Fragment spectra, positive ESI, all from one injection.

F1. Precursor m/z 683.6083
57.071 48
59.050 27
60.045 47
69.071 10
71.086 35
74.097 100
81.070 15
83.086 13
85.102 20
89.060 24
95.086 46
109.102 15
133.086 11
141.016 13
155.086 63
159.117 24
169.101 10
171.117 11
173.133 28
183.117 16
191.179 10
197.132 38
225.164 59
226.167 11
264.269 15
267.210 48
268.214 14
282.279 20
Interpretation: Low-mass fragments fit 173.133 C13H17+, 171.117 C13H15+, 159.117 C12H15+, 155.086 C12H11+, 109.102 C8H13+, 95.086 C7H11+, 89.060 C4H9O2+, 85.102 C6H13+, 83.086 C6H11+, 81.070 C6H9+, 74.097 C4H12N+, 71.086 C5H11+. RT 10.2 min.

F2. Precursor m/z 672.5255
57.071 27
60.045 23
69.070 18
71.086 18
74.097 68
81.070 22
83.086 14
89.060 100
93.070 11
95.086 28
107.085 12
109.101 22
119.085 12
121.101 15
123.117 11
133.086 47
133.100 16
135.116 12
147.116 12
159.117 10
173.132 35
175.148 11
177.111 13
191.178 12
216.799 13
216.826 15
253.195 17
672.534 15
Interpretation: Tentative composition C34H74NO11+. A better scan would help confirm this. Confidence 0.76. RT 10.1 min.
Assigned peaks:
- 672.534 C34H74NO11+ precursor
- 253.195 C19H25+
- 175.148 C13H19+
- 173.132 C13H17+
- 159.117 C12H15+
- 147.116 C11H15+
- 135.116 C10H15+
- 123.117 C9H15+
- 119.085 C9H11+
- 109.101 C8H13+
- 107.085 C8H11+
- 95.086 C7H11+
- 93.070 C7H9+
- 89.060 C4H9O2+
- 83.086 C6H11+
- 81.070 C6H9+
- 71.086 C5H11+
- 69.070 C5H9+
- 57.071 C4H9+

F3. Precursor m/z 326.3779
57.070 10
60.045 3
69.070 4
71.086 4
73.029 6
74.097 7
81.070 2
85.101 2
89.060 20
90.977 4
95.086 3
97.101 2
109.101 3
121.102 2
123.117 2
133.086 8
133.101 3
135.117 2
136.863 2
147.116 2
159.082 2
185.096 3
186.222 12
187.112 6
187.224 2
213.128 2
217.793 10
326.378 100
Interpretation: Tentative composition C22H48N+. RT 10.1 min.

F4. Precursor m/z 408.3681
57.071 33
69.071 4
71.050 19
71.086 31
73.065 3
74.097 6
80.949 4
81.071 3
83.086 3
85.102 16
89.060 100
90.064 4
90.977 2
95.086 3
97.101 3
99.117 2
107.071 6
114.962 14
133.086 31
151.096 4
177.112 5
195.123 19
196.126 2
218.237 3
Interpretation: [M+NH4]+ of C22H46O5; a weak lead is 2-[2-[2-(2-tetradecoxyethoxy)ethoxy]ethoxy]ethanol, CCCCCCCCCCCCCCOCCOCCOCCOCCO or something close to it. Class: Organooxygen compounds. Confidence 0.67. RT 10.2 min.
Chance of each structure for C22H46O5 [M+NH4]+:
- 2-[2-[2-(2-tetradecoxyethoxy)ethoxy]ethoxy]ethanol, CCCCCCCCCCCCCCOCCOCCOCCOCCO 67%
- none of these 33%
Assigned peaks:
- 195.123 C8H19O5+
- 151.096 C6H15O4+
- 107.071 C4H11O3+
- 85.102 C6H13+
- 71.086 C5H11+
- 71.050 C4H7O+
- 57.071 C4H9+

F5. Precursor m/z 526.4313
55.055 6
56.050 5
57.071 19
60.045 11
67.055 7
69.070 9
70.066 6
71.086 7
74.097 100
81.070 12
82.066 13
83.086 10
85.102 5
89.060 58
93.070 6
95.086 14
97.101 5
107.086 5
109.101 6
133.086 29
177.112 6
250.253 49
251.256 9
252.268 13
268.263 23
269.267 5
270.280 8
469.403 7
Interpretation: Tentative composition C27H60NO8+. Class: Organooxygen compounds. A better scan would help confirm this. Confidence 0.88. RT 10.2 min.
Assigned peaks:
- 270.280 C17H36NO+
- 268.263 C17H34NO+
- 252.268 C17H34N+
- 250.253 C17H32N+
- 109.101 C8H13+
- 107.086 C8H11+
- 97.101 C7H13+
- 95.086 C7H11+
- 93.070 C7H9+
- 85.102 C6H13+
- 83.086 C6H11+
- 81.070 C6H9+
- 71.086 C5H11+
- 69.070 C5H9+
- 67.055 C5H7+
- 57.071 C4H9+
- 55.055 C4H7+

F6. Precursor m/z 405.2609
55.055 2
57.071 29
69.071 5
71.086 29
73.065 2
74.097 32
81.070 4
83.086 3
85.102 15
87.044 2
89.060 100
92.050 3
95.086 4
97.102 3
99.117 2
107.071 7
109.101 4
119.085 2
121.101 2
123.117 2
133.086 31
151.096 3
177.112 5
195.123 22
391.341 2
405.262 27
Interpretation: Tentative composition C22H38NaO5+. This ion alone may not settle the call. Confidence 0.81. RT 10.2 min.
Assigned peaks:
- 405.262 C22H38NaO5+ precursor
- 195.123 C8H19O5+
- 107.071 C4H11O3+
- 85.102 C6H13+
- 71.086 C5H11+
- 69.071 C5H9+
- 57.071 C4H9+

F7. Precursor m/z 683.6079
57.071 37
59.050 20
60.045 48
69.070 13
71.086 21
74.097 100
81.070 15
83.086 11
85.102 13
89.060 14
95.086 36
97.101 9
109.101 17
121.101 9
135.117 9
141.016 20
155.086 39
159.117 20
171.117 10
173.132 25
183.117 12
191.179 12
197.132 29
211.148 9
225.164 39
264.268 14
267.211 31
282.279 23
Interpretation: Low-mass fragments fit 173.132 C13H17+, 171.117 C13H15+, 159.117 C12H15+, 155.086 C12H11+, 135.117 C10H15+, 109.101 C8H13+, 97.101 C7H13+, 95.086 C7H11+, 89.060 C4H9O2+, 83.086 C6H11+, 81.070 C6H9+, 74.097 C4H12N+, 71.086 C5H11+, 69.070 C5H9+. RT 10.1 min.

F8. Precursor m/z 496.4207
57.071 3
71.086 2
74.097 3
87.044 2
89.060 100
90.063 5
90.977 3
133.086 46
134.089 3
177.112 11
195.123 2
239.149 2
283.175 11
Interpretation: C26H58NO7+; most likely C26H54O7 as [M+NH4]+. No structure assigned. Class: Organooxygen compounds. Confidence 0.90. RT 10.1 min.
Chance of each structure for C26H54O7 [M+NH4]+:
- 3,6,9,12,15,18-Hexaoxadotriacontan-1-ol, CCCCCCCCCCCCCCOCCOCCOCCOCCOCCOCCO 30%
- CCCCCCCCCCCCC(C)OCCOCCOCCOCCOCCOCCO (in silico) 7%
- none of these 63%
Assigned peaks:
- 283.175 C12H27O7+

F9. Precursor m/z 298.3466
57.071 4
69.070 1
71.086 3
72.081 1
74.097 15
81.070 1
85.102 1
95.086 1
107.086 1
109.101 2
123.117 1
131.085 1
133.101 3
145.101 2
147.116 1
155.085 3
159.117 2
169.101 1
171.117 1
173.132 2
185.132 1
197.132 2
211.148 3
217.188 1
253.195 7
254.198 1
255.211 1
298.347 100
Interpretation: The ion is C20H44N+. RT 10.2 min.

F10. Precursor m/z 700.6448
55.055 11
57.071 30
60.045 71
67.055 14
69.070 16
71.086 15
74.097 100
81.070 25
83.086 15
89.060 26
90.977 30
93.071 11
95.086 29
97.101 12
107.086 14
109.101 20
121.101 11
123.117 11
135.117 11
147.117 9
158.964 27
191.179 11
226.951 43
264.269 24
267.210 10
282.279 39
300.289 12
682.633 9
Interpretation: Tentatively the lipid Cer 42:0;O5 (C42H85NO6, [M+H]+). Confidence 0.57. RT 10.2 min.
Assigned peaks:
- 282.279 C18H36NO+
- 264.269 C18H34N+
- 147.117 C11H15+
- 135.117 C10H15+
- 123.117 C9H15+
- 109.101 C8H13+
- 107.086 C8H11+
- 97.101 C7H13+
- 95.086 C7H11+
- 93.071 C7H9+
- 83.086 C6H11+
- 81.070 C6H9+
- 74.097 C4H12N+
- 71.086 C5H11+
- 69.070 C5H9+
- 67.055 C5H7+
- 60.045 C2H6NO+
- 57.071 C4H9+
- 55.055 C4H7+

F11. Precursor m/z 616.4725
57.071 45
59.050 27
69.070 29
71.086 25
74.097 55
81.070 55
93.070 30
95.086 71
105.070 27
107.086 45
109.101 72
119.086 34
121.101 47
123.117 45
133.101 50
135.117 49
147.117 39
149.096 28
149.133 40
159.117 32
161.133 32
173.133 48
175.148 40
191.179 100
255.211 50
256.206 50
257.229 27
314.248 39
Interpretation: Ranked ion formulas (unconfirmed): C41H62NO3+ (score 0.68, explains 95%). Assuming C41H62NO3+: fragments: 314.248 C21H32NO+, 256.206 C18H26N+, 255.211 C19H27+, 191.179 C14H23+, 175.148 C13H19+, 173.133 C13H17+, 161.133 C12H17+, 159.117 C12H15+, 149.133 C11H17+, 149.096 C10H13O+, 147.117 C11H15+, 135.117 C10H15+, 123.117 C9H15+, 119.086 C9H11+, 109.101 C8H13+, 107.086 C8H11+, 105.070 C8H9+, 95.086 C7H11+, 93.070 C7H9+, 81.070 C6H9+, 74.097 C4H12N+, 71.086 C5H11+, 69.070 C5H9+, 59.050 C3H7O+, 57.071 C4H9+. RT 10.1 min.

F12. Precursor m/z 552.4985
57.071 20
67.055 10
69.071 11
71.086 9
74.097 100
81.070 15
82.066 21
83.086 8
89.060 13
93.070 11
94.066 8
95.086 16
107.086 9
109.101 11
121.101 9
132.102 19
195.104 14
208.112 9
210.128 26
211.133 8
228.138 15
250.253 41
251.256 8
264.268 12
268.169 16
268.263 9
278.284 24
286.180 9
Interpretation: Tentative composition C34H66NO4+. Confidence 0.57. RT 10.2 min.
Assigned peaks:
- 278.284 C19H36N+
- 268.263 C17H34NO+
- 264.268 C18H34N+
- 250.253 C17H32N+
- 132.102 C6H14NO2+
- 109.101 C8H13+
- 107.086 C8H11+
- 95.086 C7H11+
- 94.066 C6H8N+
- 93.070 C7H9+
- 83.086 C6H11+
- 82.066 C5H8N+
- 81.070 C6H9+
- 74.097 C4H12N+
- 71.086 C5H11+
- 69.071 C5H9+
- 67.055 C5H7+
- 57.071 C4H9+

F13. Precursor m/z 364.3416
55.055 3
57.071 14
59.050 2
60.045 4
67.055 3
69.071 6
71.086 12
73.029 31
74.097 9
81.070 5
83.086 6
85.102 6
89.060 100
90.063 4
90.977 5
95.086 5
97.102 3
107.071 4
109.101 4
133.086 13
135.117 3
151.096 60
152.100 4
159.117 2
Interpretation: C20H46NO4+; most likely C20H42O4 as [M+NH4]+. No structure assigned. Confidence 0.76. RT 10.2 min.
Chance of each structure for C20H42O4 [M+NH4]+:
- 2-[2-(2-tetradecoxyethoxy)ethoxy]ethanol, CCCCCCCCCCCCCCOCCOCCOCCO 51%
- 2-[2-(2-tetradecan-2-yloxyethoxy)ethoxy]ethanol, CCCCCCCCCCCCC(C)OCCOCCOCCO 5%
- none of these 44%
Assigned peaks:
- 151.096 C6H15O4+
- 109.101 C8H13+
- 107.071 C4H11O3+
- 95.086 C7H11+
- 85.102 C6H13+
- 83.086 C6H11+
- 81.070 C6H9+
- 73.029 C3H5O2+
- 71.086 C5H11+
- 69.071 C5H9+
- 57.071 C4H9+

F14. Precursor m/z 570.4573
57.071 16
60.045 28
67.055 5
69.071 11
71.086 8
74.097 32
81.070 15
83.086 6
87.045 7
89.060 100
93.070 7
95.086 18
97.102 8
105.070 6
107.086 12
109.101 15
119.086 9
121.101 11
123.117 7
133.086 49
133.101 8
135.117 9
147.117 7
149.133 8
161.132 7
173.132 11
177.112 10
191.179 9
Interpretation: Tentative composition C29H64NO9+. Class: Organooxygen compounds. A better scan would help confirm this. Confidence 0.82. RT 10.2 min.
Assigned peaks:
- 191.179 C14H23+
- 177.112 C8H17O4+
- 173.132 C13H17+
- 161.132 C12H17+
- 149.133 C11H17+
- 147.117 C11H15+
- 135.117 C10H15+
- 123.117 C9H15+
- 119.086 C9H11+
- 109.101 C8H13+
- 107.086 C8H11+
- 105.070 C8H9+
- 97.102 C7H13+
- 95.086 C7H11+
- 93.070 C7H9+
- 89.060 C4H9O2+
- 87.045 C4H7O2+
- 83.086 C6H11+
- 81.070 C6H9+
- 71.086 C5H11+
- 69.071 C5H9+
- 67.055 C5H7+
- 57.071 C4H9+

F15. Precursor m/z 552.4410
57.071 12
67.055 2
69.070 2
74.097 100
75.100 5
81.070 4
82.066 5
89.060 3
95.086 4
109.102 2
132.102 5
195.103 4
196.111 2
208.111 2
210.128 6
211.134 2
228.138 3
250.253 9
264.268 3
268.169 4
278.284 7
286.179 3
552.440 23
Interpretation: Ranked ion formulas (unconfirmed): C36H58NO3+ (score 0.77, explains 75%). Assuming C36H58NO3+: peaks explained: 278.284 C19H36N+, 250.253 C17H32N+, 210.128 C15H16N+, 132.102 C6H14NO2+, 82.066 C5H8N+, 81.070 C6H9+, 74.097 C4H12N+, 57.071 C4H9+. RT 10.1 min.

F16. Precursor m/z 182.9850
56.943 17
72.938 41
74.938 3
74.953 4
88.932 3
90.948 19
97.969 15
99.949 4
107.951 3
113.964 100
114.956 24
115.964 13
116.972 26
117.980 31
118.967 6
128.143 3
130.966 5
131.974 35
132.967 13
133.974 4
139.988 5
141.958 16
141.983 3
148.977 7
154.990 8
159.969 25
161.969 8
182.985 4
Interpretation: Reads as inorganic or metal-containing ion. Confidence 0.80. RT 10.1 min.

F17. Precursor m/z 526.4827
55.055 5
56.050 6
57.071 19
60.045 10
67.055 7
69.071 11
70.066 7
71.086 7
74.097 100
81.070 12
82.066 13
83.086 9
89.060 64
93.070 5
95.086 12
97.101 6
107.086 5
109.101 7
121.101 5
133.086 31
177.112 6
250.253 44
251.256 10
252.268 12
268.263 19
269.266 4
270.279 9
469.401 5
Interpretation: Tentative composition C32H64NO4+. Confidence 0.53. RT 10.2 min.
Assigned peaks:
- 270.279 C17H36NO+
- 268.263 C17H34NO+
- 252.268 C17H34N+
- 250.253 C17H32N+
- 109.101 C8H13+
- 107.086 C8H11+
- 97.101 C7H13+
- 95.086 C7H11+
- 93.070 C7H9+
- 83.086 C6H11+
- 81.070 C6H9+
- 71.086 C5H11+
- 69.071 C5H9+
- 67.055 C5H7+
- 57.071 C4H9+
- 55.055 C4H7+

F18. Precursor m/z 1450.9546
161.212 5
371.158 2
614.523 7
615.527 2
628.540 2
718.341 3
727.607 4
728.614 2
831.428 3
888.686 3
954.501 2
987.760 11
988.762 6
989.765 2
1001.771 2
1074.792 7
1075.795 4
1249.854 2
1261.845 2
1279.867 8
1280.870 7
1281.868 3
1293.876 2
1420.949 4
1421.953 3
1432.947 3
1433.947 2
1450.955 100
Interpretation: Neutral losses: H2O to 1432.947, CH2O to 1420.949. RT 10.2 min.

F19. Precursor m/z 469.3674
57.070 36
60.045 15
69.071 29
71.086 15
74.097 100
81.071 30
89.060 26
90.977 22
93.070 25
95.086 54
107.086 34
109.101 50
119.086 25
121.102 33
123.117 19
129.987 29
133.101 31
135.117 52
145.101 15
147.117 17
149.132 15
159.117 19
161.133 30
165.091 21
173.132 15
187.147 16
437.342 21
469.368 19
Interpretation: The ion is C31H49O3+. Confidence 0.99. RT 10.2 min.
Assigned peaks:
- 469.368 C31H49O3+ precursor
- 437.342 C30H45O2+ (CH4O lost)
- 173.132 C13H17+
- 165.091 C10H13O2+
- 161.133 C12H17+
- 159.117 C12H15+
- 149.132 C11H17+
- 147.117 C11H15+
- 145.101 C11H13+
- 135.117 C10H15+
- 123.117 C9H15+
- 119.086 C9H11+
- 109.101 C8H13+
- 107.086 C8H11+
- 95.086 C7H11+
- 93.070 C7H9+
- 81.071 C6H9+
- 71.086 C5H11+
- 69.071 C5H9+
- 57.070 C4H9+

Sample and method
Source given for the study: environmental samples
Mass spectrometer: Q Exactive HF
Preparation in this study: Soil extracts analysed by LC-MS/MS on a Q Exactive HF in positive mode.
Setting: forest
Material: forest soil
Method: positive mode LC-MS/MS, Q Exactive HF
Title: Tuebingen Forest Soil Meta-Metabolome
